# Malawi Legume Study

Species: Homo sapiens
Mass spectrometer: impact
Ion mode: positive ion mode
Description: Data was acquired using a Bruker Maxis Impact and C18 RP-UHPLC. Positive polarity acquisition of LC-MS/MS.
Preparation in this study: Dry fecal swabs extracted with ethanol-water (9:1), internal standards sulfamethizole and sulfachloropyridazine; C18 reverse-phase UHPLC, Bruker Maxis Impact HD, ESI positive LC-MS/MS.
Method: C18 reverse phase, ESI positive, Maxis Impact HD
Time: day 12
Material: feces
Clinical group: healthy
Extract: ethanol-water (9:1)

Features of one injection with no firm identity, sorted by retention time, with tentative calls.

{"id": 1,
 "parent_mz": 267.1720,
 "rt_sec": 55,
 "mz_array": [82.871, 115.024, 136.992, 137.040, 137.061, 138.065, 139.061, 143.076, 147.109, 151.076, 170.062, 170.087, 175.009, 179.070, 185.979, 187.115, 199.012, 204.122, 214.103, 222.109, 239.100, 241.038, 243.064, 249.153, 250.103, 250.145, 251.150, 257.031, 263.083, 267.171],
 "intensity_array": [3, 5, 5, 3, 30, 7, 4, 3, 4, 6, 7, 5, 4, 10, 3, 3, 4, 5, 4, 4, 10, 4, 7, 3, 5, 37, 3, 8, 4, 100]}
Tentative composition C14H23N2O3+.

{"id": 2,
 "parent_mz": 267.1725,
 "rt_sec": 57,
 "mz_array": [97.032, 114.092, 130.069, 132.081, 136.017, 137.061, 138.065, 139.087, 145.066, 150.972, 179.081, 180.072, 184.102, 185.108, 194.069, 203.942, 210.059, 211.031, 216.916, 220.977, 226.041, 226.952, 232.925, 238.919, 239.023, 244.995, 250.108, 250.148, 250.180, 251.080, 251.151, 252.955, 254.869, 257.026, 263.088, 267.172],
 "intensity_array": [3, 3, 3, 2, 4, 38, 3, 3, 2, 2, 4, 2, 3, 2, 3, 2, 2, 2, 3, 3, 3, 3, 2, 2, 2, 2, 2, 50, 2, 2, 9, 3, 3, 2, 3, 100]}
Tentative composition C14H23N2O3+. This scan alone may not settle the call.

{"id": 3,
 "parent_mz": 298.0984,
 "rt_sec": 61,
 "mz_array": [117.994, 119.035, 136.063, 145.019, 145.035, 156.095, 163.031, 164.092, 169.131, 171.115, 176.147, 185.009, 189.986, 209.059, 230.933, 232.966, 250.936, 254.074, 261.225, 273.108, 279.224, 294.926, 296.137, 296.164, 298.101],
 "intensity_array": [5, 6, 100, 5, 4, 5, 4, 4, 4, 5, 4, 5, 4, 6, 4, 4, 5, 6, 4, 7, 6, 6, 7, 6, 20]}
[M+H]+ of C11H15N5O3S; best candidate, uncertain: 5'-methylthioadenosine, CSCC1OC(n2cnc3c(N)ncnc32)C(O)C1O. Likely class: 5'-deoxyribonucleosides.
Ranked candidates for C11H15N5O3S [M+H]+: 5'-methylthioadenosine, CSCC1OC(n2cnc3c(N)ncnc32)C(O)C1O, p=58%; none of these, p=42%
Fragment ions: 136.063: C5H6N5+; 119.035: C5H3N4+

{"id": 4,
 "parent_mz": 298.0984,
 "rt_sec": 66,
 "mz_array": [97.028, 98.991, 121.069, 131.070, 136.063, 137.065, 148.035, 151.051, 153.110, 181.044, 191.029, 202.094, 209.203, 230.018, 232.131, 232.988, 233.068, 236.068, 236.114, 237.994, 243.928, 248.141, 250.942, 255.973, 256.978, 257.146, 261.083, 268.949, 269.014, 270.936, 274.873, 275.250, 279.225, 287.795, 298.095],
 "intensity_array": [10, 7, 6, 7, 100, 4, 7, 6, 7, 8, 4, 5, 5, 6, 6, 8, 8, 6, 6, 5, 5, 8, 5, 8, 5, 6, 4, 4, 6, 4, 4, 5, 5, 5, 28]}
Tentatively 5'-methylthioadenosine, CSCC1OC(n2cnc3c(N)ncnc32)C(O)C1O or a related isomer (C11H15N5O3S, [M+H]+). Likely class: 5'-deoxyribonucleosides.
Ranked candidates for C11H15N5O3S [M+H]+: 5'-methylthioadenosine, CSCC1OC(n2cnc3c(N)ncnc32)C(O)C1O, p=38%; none of these, p=62%
Fragment ions: 298.095: C11H16N5O3S+ (precursor); 236.114: C10H14N5O2+ loss of CH2OS; 233.068: C10H9N4O3+ loss of CH7NS; 202.094: C6H12N5O3+ loss of C5H4S; 181.044: C8H9N2OS+; 151.051: C7H7N2O2+; 131.070: C6H11O3+; 121.069: C5H13OS+; 97.028: C5H5O2+

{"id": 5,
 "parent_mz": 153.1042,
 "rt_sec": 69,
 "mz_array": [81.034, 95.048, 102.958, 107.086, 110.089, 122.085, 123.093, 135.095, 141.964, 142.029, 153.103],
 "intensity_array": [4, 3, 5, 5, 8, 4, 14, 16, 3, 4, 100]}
Losses from the precursor: H2O to 135.095, CH2O to 123.093. Fragments with one fitting formula: 107.086 C8H11+, 81.034 C5H5O+. No formula scored well. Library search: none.

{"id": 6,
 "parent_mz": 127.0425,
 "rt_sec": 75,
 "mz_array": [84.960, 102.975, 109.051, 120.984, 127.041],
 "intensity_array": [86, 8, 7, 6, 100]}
Reads as inorganic or metal-containing ion.

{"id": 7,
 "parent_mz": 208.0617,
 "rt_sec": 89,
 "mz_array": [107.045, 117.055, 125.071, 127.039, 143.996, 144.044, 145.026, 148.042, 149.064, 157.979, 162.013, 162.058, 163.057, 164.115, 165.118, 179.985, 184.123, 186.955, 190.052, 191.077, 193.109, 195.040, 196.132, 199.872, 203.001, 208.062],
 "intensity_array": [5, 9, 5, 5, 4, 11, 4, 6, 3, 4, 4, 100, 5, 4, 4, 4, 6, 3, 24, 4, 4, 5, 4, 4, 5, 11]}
Ion formula C10H10NO4+; adduct and structure open. This scan alone may not settle the call.

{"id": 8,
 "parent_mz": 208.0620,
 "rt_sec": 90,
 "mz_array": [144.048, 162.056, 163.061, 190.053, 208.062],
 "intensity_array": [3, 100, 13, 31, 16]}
Ion C10H10NO4+, likely [M+H]+ of C10H9NO4; structure open. This scan alone may not settle the call.
Fragment ions: 208.062: C10H10NO4+ (precursor); 162.056: C9H8NO2+ loss of CH2O2

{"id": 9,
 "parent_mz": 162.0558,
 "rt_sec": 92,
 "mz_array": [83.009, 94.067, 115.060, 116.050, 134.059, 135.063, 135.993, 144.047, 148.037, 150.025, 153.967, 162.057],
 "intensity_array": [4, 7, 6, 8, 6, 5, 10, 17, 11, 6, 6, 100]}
Ion C9H8NO2+, likely [M+H]+ of C9H7NO2; structure open.

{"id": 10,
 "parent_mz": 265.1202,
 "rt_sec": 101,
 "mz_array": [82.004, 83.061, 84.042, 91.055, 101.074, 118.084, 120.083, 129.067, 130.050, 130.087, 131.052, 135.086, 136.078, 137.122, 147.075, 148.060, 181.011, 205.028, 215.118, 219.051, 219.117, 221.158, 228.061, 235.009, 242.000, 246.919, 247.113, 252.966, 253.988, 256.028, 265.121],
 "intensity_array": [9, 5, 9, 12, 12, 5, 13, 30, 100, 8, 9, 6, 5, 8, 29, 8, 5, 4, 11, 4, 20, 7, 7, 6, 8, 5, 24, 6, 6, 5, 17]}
[M+H]+ of C13H16N2O4; best candidate, uncertain: Phenylacetylglutamine, NC(=O)CCC(NC(=O)Cc1ccccc1)C(=O)O. Likely class: Carboxylic acids and derivatives.
Ranked candidates for C13H16N2O4 [M+H]+: Phenylacetylglutamine, NC(=O)CCC(NC(=O)Cc1ccccc1)C(=O)O, p=58%; none of these, p=42%
Fragment ions: 265.121: C13H17N2O4+ (precursor); 148.060: C5H10NO4+; 147.075: C5H11N2O3+; 130.087: C6H12NO2+; 130.050: C5H8NO3+; 129.067: C5H9N2O2+; 91.055: C7H7+; 83.061: C4H7N2+

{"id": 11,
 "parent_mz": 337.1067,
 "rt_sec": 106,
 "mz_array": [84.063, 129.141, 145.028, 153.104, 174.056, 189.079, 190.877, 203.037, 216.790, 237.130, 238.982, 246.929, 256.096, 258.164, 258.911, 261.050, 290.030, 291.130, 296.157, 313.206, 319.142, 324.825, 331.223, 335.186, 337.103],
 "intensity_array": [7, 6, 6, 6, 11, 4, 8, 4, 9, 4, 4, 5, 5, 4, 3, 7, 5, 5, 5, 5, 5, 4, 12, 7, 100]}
Tentative composition C18H18NaO5+. This ion alone may not settle the call.

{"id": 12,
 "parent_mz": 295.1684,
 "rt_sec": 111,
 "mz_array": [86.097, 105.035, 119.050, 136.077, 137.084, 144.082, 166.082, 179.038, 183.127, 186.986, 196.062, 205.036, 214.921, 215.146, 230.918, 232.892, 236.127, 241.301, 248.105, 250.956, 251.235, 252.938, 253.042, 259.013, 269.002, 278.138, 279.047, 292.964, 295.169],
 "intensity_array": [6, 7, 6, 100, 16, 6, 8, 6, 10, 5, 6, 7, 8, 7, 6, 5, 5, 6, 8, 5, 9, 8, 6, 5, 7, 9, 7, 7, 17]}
Fragments with one fitting formula: 144.082 C10H10N+, 136.077 C8H10NO+, 86.097 C5H12N+. Often a marker: 136.077 (tyrosine immonium); isomers are possible. Ranked ion formulas (unconfirmed): C12H27N2O4S+ 0.09. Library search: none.

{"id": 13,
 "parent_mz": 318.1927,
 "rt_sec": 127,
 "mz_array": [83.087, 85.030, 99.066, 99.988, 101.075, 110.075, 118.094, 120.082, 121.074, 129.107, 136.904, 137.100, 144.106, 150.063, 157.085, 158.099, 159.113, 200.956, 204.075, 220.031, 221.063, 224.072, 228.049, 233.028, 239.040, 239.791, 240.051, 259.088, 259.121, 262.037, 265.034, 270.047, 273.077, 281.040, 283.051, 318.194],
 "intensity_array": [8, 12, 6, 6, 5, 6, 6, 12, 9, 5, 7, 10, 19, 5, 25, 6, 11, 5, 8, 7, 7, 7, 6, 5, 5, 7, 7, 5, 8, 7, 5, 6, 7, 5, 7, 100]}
Ion formula C15H28NO6+; adduct and structure open. This scan alone may not settle the call.

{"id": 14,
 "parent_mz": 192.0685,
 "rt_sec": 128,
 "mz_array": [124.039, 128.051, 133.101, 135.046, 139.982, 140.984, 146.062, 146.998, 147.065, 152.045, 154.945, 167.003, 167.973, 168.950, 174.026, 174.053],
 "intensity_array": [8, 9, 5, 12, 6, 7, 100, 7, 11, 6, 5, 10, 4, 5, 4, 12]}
Tentative composition C7H14NO3S+. This scan alone may not settle the call.

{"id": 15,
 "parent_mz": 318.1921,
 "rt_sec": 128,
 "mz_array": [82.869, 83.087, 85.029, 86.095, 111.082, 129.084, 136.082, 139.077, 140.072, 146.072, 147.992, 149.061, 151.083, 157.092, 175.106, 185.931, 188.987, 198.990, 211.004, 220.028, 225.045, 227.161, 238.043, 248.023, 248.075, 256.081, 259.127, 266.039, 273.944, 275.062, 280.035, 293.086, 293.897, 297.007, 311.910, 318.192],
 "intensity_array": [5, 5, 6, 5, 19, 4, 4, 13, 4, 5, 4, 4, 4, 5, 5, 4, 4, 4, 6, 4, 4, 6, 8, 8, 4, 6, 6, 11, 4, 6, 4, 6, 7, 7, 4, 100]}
Ion formula C15H28NO6+; adduct and structure open. This scan alone may not settle the call.
